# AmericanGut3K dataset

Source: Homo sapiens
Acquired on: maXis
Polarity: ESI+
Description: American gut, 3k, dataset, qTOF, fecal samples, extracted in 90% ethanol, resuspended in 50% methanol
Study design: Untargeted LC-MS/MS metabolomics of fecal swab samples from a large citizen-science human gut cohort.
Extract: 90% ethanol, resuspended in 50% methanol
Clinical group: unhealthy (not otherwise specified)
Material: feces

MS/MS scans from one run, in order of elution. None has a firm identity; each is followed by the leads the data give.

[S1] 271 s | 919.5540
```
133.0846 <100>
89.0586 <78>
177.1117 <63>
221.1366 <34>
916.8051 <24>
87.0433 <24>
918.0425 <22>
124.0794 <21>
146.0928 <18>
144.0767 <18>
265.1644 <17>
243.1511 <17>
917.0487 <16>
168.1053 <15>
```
By mass alone: 89.0586 C4H9O2+, 87.0433 C4H7O2+.

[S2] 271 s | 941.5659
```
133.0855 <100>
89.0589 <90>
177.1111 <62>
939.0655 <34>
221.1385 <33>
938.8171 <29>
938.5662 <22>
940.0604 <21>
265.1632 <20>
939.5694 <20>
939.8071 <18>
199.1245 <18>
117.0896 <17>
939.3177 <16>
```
By mass alone: 89.0589 C4H9O2+.

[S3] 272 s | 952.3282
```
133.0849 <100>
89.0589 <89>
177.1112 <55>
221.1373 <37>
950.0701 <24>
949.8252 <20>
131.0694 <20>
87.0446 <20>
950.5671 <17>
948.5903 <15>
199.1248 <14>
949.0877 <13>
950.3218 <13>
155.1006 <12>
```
By mass alone: 89.0589 C4H9O2+, 87.0446 C4H7O2+.

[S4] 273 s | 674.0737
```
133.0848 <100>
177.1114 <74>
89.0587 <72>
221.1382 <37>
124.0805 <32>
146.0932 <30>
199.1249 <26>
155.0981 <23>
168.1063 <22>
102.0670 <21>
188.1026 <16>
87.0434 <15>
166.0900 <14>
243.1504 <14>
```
By mass alone: 89.0587 C4H9O2+, 87.0434 C4H7O2+.

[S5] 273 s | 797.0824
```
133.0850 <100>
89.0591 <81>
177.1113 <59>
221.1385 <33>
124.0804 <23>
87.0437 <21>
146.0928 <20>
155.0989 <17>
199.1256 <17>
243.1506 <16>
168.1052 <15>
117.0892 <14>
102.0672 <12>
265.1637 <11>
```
By mass alone: 89.0591 C4H9O2+, 87.0437 C4H7O2+.

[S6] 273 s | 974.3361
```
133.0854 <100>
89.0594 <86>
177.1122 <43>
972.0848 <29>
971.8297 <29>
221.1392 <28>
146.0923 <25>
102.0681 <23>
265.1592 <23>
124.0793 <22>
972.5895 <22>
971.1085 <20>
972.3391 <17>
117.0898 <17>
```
By mass alone: 89.0594 C4H9O2+.

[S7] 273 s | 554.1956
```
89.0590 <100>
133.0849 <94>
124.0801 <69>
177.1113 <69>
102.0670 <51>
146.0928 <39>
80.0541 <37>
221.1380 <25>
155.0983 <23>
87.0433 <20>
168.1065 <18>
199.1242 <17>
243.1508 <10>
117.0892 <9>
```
By mass alone: 89.0590 C4H9O2+, 87.0433 C4H7O2+.

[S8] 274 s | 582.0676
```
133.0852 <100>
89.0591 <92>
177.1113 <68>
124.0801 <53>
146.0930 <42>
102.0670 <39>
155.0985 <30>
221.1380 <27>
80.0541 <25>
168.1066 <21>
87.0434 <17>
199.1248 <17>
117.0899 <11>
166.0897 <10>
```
By mass alone: 89.0591 C4H9O2+, 87.0434 C4H7O2+.
